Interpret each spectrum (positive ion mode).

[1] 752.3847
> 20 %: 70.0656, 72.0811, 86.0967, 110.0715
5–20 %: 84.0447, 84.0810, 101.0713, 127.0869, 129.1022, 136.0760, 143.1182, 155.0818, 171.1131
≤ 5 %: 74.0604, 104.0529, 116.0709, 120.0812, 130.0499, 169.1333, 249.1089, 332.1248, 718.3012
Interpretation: Small ions: 171.1131 C8H15N2O2+, 155.0818 C7H11N2O2+, 143.1182 C7H15N2O+, 136.0760 C8H10NO+, 129.1022 C6H13N2O+, 127.0869 C6H11N2O+, 110.0715 C5H8N3+, 101.0713 C4H9N2O+, 86.0967 C5H12N+, 84.0810 C5H10N+, 84.0447 C4H6NO+, 72.0811 C4H10N+, 70.0656 C4H8N+. No confident formula. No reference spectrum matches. RT = 3.1 min

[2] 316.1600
> 20 %: 132.0116 [C4H6NO2S+], 270.1526 [C14H24NO2S+ loss of CH2O2], 316.1581 [C15H26NO4S+ precursor]
5–20 %: 67.0547 [C5H7+], 79.0545 [C6H7+], 81.0701 [C6H9+], 86.0061 [C3H4NS+], 91.0543 [C7H7+], 93.0700 [C7H9+], 97.0107 [C5H5S+], 122.0272 [C3H8NO2S+], 133.1015 [C10H13+], 147.1174 [C11H15+], 149.1326 [C11H17+], 157.1012 [C12H13+], 177.1274 [C12H17O+], 191.1436 [C13H19O+], 194.1543 [C12H20NO+], 209.1002 [C12H17OS+], 212.1647 [C12H22NO2+], 252.1414 [C14H22NOS+ loss of CH2O2 + H2O], 298.1476 [C15H24NO3S+ loss of H2O]
Interpretation: Tentative composition C15H26NO4S+. Confidence 0.79. RT = 3.8 min

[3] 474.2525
> 20 %: 132.0116 [C4H6NO2S+], 148.0429 [C5H10NO2S+]
5–20 %: 70.0655 [C4H8N+], 71.0859 [C5H11+], 81.0701 [C6H9+], 86.0061 [C3H4NS+], 86.0965 [C5H12N+], 99.0806 [C6H11O+], 102.0374 [C4H8NS+], 131.0162 [C5H7O2S+], 157.1020 [C12H13+], 175.1123 [C12H15O+], 176.0380 [C6H10NO3S+], 263.2008 [C17H27O2+], 273.1849 [C18H25O2+], 289.2172 [C19H29O2+], 291.1942, 420.2222 [C23H34NO4S+ loss of 3 H2O], 438.2309 [C23H36NO5S+ loss of 2 H2O], 456.2424 [C23H38NO6S+ loss of H2O]
≤ 5 %: 93.0699 [C7H9+], 207.1380 [C13H19O2+]
Interpretation: Likely formula C23H39NO7S ([M+H]+, ion C23H40NO7S+). Class: Carboxylic acids and derivatives. Confidence 0.85. RT = 3.9 min

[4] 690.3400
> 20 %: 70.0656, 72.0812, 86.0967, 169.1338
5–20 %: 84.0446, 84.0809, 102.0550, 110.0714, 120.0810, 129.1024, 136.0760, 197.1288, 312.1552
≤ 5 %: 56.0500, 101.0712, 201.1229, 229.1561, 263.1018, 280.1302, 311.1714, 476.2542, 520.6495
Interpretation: Small ions: 169.1338 C9H17N2O+, 136.0760 C8H10NO+, 129.1024 C6H13N2O+, 120.0810 C8H10N+, 110.0714 C5H8N3+, 102.0550 C4H8NO2+, 86.0967 C5H12N+, 84.0809 C5H10N+, 84.0446 C4H6NO+, 72.0812 C4H10N+, 70.0656 C4H8N+. No confident formula. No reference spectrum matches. RT = 3.0 min

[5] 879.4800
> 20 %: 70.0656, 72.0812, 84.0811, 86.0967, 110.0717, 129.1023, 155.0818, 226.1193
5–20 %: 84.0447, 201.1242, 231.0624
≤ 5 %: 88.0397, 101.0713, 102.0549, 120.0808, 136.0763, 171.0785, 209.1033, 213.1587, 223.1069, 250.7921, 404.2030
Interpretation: Small ions: 155.0818 C7H11N2O2+, 129.1023 C6H13N2O+, 110.0717 C5H8N3+, 86.0967 C5H12N+, 84.0811 C5H10N+, 84.0447 C4H6NO+, 72.0812 C4H10N+, 70.0656 C4H8N+. No confident formula. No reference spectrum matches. RT = 3.7 min

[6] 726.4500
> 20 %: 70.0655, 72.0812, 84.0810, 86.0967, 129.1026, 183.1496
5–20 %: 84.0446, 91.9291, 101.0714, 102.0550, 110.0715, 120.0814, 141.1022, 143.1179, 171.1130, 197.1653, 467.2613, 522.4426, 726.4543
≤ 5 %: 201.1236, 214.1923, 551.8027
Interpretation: Small ions: 171.1130 C8H15N2O2+, 143.1179 C7H15N2O+, 141.1022 C7H13N2O+, 129.1026 C6H13N2O+, 120.0814 C8H10N+, 110.0715 C5H8N3+, 102.0550 C4H8NO2+, 101.0714 C4H9N2O+, 86.0967 C5H12N+, 84.0810 C5H10N+, 84.0446 C4H6NO+, 72.0812 C4H10N+, 70.0655 C4H8N+. No confident formula. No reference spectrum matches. RT = 2.9 min

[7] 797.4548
> 20 %: 70.0656 [C4H8N+], 72.0812 [C4H10N+], 86.0966 [C5H12N+], 147.0767 [C5H11N2O3+], 212.1034 [C9H14N3O3+], 214.1196 [C9H16N3O3+], 325.1877, 471.2567
5–20 %: 84.0445 [C4H6NO+], 84.0811 [C5H10N+], 102.0550 [C4H8NO2+], 129.1026 [C6H13N2O+], 130.0501 [C5H8NO3+], 167.0818 [C8H11N2O2+], 169.0976 [C8H13N2O2+], 183.1492 [C10H19N2O+], 184.1086 [C8H14N3O2+], 200.1404 [C9H18N3O2+], 260.1617, 280.1652 [C14H22N3O3+]
≤ 5 %: 120.0812 [C8H10N+], 136.0759 [C8H10NO+]
Interpretation: Likely formula C35H60N10O11 ([M+H]+, ion C35H61N10O11+). Class: Polypeptides. Confidence 0.76. RT = 3.1 min

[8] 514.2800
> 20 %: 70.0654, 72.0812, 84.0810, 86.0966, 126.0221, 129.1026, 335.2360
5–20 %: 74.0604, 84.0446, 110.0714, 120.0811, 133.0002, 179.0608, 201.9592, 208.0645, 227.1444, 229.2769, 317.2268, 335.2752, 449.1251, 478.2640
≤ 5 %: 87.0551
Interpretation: Small ions: 129.1026 C6H13N2O+, 120.0811 C8H10N+, 110.0714 C5H8N3+, 86.0966 C5H12N+, 84.0810 C5H10N+, 84.0446 C4H6NO+, 74.0604 C3H8NO+, 72.0812 C4H10N+, 70.0654 C4H8N+. No confident formula. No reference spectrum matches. RT = 4.0 min

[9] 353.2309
> 20 %: 55.0548 [C4H7+], 71.0859 [C5H11+], 83.0494 [C5H7O+], 93.0700 [C7H9+], 101.0599 [C5H9O2+], 111.0442 [C6H7O2+], 119.0857 [C9H11+], 129.0548 [C6H9O3+], 147.0654 [C6H11O4+], 157.1016 [C12H13+], 181.0863 [C10H13O3+], 189.1642 [C14H21+], 317.2116 [C20H29O3+ loss of 2 H2O]
5–20 %: 69.0703 [C5H9+], 91.0543 [C7H7+], 99.0805 [C6H11O+], 117.0701 [C9H9+], 121.0654 [C8H9O+], 173.1325 [C13H17+], 185.0964 [C13H13O+], 191.1436 [C13H19O+], 299.2003 [C20H27O2+ loss of 3 H2O]
Interpretation: Tentatively PGI2, CCCCCC(O)C=CC1C(O)CC2OC(=CCCCC(=O)O)CC21 or a related isomer (C20H32O5, [M+H]+). Confidence 0.54. RT = 3.9 min.
Ranked candidates: 0.30 6-keto-PGF1a, CCCCCC(O)C=CC1C(O)CC(O)C1CC(=O)CCCCC(=O)O as [M+H-H2O]+ | 0.19 PGI2, CCCCCC(O)C=CC1C(O)CC2OC(=CCCCC(=O)O)CC21 as [M+H]+ | 0.51 not listed

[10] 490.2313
> 20 %: 70.0656 [C4H8N+], 72.0812 [C4H10N+], 84.0446 [C4H6NO+], 84.0811 [C5H10N+], 86.0966 [C5H12N+], 129.1025 [C6H13N2O+], 490.2321 [C26H33N3NaO5+ precursor]
5–20 %: 56.0501 [C3H6N+], 74.0604 [C3H8NO+], 88.0394 [C3H6NO2+], 101.0709 [C4H9N2O+], 102.0551 [C4H8NO2+], 104.0530, 110.0715 [C5H8N3+], 120.0808 [C8H10N+], 136.0759 [C8H10NO+], 201.1239 [C9H17N2O3+]
≤ 5 %: 59.0495 [C3H7O+], 60.0449 [C2H6NO+], 61.0110, 130.0863 [C6H12NO2+], 229.1181 [C10H17N2O4+]
Interpretation: Tentatively COc1cc(C=CC(=O)N(CCCCN)CCCNC(=O)C=Cc2ccc(O)cc2)ccc1O or a related isomer (C26H33N3O5, [M+Na]+). Another ion of the same compound would help confirm this. Confidence 0.51. RT = 3.1 min

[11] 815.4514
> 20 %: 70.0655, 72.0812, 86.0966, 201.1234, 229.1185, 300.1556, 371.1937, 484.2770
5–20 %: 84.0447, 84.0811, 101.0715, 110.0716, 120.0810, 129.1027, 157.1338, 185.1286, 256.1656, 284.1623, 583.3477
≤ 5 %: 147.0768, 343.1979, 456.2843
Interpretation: Small ions: 157.1338 C8H17N2O+, 129.1027 C6H13N2O+, 120.0810 C8H10N+, 110.0716 C5H8N3+, 101.0715 C4H9N2O+, 86.0966 C5H12N+, 84.0811 C5H10N+, 84.0447 C4H6NO+, 72.0812 C4H10N+, 70.0655 C4H8N+. No confident formula. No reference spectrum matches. RT = 3.4 min

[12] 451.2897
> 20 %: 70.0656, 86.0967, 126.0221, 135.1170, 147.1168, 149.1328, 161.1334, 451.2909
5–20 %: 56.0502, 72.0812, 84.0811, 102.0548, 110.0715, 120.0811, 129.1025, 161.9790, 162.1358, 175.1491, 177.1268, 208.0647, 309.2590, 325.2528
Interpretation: Small ions: 161.1334 C12H17+, 149.1328 C11H17+, 147.1168 C11H15+, 135.1170 C10H15+, 129.1025 C6H13N2O+, 120.0811 C8H10N+, 110.0715 C5H8N3+, 102.0548 C4H8NO2+, 86.0967 C5H12N+, 84.0811 C5H10N+, 72.0812 C4H10N+, 70.0656 C4H8N+, 56.0502 C3H6N+. No confident formula. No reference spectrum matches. RT = 3.7 min

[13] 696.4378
> 20 %: 70.0656, 72.0812, 84.0449, 84.0811, 86.0966, 89.0600 [C4H9O2+], 110.0717, 129.1025, 133.0863 [C6H13O3+]
5–20 %: 60.0449, 87.0442 [C4H7O2+], 87.0554, 101.0713, 102.0552, 104.0533, 115.0868, 120.0810, 136.0759, 177.1125 [C8H17O4+], 183.1492, 201.1240
≤ 5 %: 74.0606
Interpretation: Tentative composition C30H66NO16+. Confidence 0.67. RT = 3.2 min

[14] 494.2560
> 20 %: 126.0221 [C2H8NO3S+], 209.1329 [C16H17+], 333.2217 [C24H29O+], 351.2323 [C24H31O2+]
5–20 %: 70.0656 [C4H8N+], 72.0811 [C4H10N+], 86.0966 [C5H12N+], 119.0858 [C9H11+], 210.1360, 227.1433 [C16H19O+], 315.2125 [C24H27+], 369.2429 [C24H33O3+], 458.2375 [C26H36NO4S+ loss of 2 H2O], 476.2494, 494.2565 [C26H40NO6S+ precursor]
≤ 5 %: 84.0444, 84.0810, 129.1026, 199.1485, 208.0640 [C7H14NO4S+], 334.2266, 352.2375
Interpretation: Tentative composition C26H40NO6S+. Class: Steroids and steroid derivatives. Confidence 0.58. RT = 3.8 min

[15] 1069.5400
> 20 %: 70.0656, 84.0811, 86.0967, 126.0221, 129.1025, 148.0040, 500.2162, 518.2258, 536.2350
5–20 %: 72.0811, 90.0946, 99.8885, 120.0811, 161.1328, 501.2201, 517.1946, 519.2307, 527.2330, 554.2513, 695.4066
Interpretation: Small ions: 161.1328 C12H17+, 129.1025 C6H13N2O+, 120.0811 C8H10N+, 86.0967 C5H12N+, 84.0811 C5H10N+, 72.0811 C4H10N+, 70.0656 C4H8N+. No confident formula. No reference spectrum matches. RT = 3.8 min

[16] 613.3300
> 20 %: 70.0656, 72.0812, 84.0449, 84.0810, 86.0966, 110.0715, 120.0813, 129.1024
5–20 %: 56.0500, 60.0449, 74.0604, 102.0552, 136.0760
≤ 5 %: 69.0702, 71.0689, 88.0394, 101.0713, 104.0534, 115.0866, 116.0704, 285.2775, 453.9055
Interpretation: Small ions: 136.0760 C8H10NO+, 129.1024 C6H13N2O+, 120.0813 C8H10N+, 110.0715 C5H8N3+, 102.0552 C4H8NO2+, 86.0966 C5H12N+, 84.0810 C5H10N+, 84.0449 C4H6NO+, 74.0604 C3H8NO+, 72.0812 C4H10N+, 70.0656 C4H8N+, 60.0449 C2H6NO+, 56.0500 C3H6N+. No confident formula. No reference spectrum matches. RT = 3.7 min

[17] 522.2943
> 20 %: 70.0656 [C4H8N+], 72.0812 [C4H10N+], 84.0448 [C4H6NO+], 84.0811 [C5H10N+], 86.0967 [C5H12N+], 110.0715 [C5H8N3+], 120.0809 [C8H10N+], 129.1025 [C6H13N2O+]
5–20 %: 74.0603 [C3H8NO+], 102.0552 [C4H8NO2+], 104.0531, 136.0757 [C8H10NO+], 201.1238 [C9H17N2O3+], 522.2899 [C25H40N5O7+ precursor]
≤ 5 %: 55.0548 [C4H7+], 56.0500 [C3H6N+], 87.0556 [C3H7N2O+], 159.0771 [C6H11N2O3+], 159.0919 [C10H11N2+], 159.1127 [C7H15N2O2+], 183.1131 [C9H15N2O2+], 409.2055
Interpretation: Likely formula C25H39N5O7 ([M+H]+, ion C25H40N5O7+). Confidence 0.72. RT = 3.1 min

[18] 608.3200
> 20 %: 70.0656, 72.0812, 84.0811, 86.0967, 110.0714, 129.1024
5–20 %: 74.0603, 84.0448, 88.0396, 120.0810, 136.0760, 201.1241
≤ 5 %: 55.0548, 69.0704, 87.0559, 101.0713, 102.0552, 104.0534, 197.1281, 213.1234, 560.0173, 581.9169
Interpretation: Small ions: 136.0760 C8H10NO+, 129.1024 C6H13N2O+, 120.0810 C8H10N+, 110.0714 C5H8N3+, 88.0396 C3H6NO2+, 86.0967 C5H12N+, 84.0811 C5H10N+, 84.0448 C4H6NO+, 74.0603 C3H8NO+, 72.0812 C4H10N+, 70.0656 C4H8N+. No confident formula. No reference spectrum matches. RT = 3.6 min

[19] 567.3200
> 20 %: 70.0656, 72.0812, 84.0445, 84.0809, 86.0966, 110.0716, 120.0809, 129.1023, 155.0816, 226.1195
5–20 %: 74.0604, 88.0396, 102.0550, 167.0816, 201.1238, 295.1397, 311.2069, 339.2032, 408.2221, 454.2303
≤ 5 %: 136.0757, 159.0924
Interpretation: Small ions: 167.0816 C8H11N2O2+, 155.0816 C7H11N2O2+, 129.1023 C6H13N2O+, 120.0809 C8H10N+, 110.0716 C5H8N3+, 102.0550 C4H8NO2+, 88.0396 C3H6NO2+, 86.0966 C5H12N+, 84.0809 C5H10N+, 84.0445 C4H6NO+, 74.0604 C3H8NO+, 72.0812 C4H10N+, 70.0656 C4H8N+. No confident formula. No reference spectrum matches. RT = 3.6 min

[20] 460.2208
> 20 %: 460.2215 [C25H31N3NaO4+ precursor]
5–20 %: 70.0656 [C4H8N+], 72.0812 [C4H10N+], 84.0811 [C5H10N+], 86.0967 [C5H12N+], 120.0810 [C8H10N+], 129.1025 [C6H13N2O+], 314.1838 [C16H25N3NaO2+]
≤ 5 %: 56.0500 [C3H6N+], 60.0448 [C2H6NO+], 74.0604 [C3H8NO+], 84.0448 [C4H6NO+], 88.0394 [C3H6NO2+], 102.0551 [C4H8NO2+], 104.0530, 110.0715 [C5H8N3+], 116.0706 [C5H10NO2+], 136.0761 [C8H10NO+], 143.1183 [C7H15N2O+], 169.0265 [C9H6NaO2+], 169.1337 [C9H17N2O+], 201.1238 [C9H17N2O3+]
Interpretation: Likely formula C25H31N3O4 ([M+Na]+, ion C25H31N3NaO4+). Confidence 0.76. RT = 2.9 min.
Ranked candidates for C25H31N3O4 [M+Na]+: 0.14 Dicoumaroyl Spermidine, O=C(C=Cc1ccc(O)cc1)NCCCCNCCCNC(=O)C=Cc1ccc(O)cc1 | 0.13 O=C1CC(c2ccc(O)cc2)NCCCN(C(=O)C=Cc2ccc(O)cc2)CCCCN1 | 0.08 Lunarine, O=C1CCC23C=CC(=O)NCCCCNCCCNC(=O)C=Cc4ccc(c2c4)OC3C1 | 0.65 not listed

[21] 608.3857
> 20 %: 70.0656, 72.0812, 84.0810, 86.0967, 89.0599 [C4H9O2+], 110.0717, 129.1025, 133.0862 [C6H13O3+]
5–20 %: 56.0500, 74.0605, 84.0444, 87.0442 [C4H7O2+], 102.0553, 120.0808, 136.0753, 140.0686, 177.1128 [C8H17O4+]
≤ 5 %: 116.0711, 155.0818, 156.0773, 173.1289, 201.1241
Interpretation: Tentative composition C26H58NO14+. Confidence 0.78. RT = 3.1 min

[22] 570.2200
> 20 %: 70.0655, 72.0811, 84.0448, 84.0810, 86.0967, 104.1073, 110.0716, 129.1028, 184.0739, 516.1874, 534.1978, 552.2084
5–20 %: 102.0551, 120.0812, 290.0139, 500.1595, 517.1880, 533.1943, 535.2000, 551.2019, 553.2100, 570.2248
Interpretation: Neutral losses: H2O to 552.2084, 2 H2O to 534.1978, 3 H2O to 516.1874. Small ions: 129.1028 C6H13N2O+, 120.0812 C8H10N+, 110.0716 C5H8N3+, 104.1073 C5H14NO+, 102.0551 C4H8NO2+, 86.0967 C5H12N+, 84.0810 C5H10N+, 84.0448 C4H6NO+, 72.0811 C4H10N+, 70.0655 C4H8N+. Formula candidates: C27H32N5O9+ (score 0.26, explains 87%). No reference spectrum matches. RT = 3.8 min

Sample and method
Organism: Mus musculus
MS platform: Q Exactive
Sample metadata: extract: methanol-water (1:1); material: duodenum; method: reverse phase C18, positive ESI, Q Exactive
Study: ABX 3D Mouse Plates 1-16
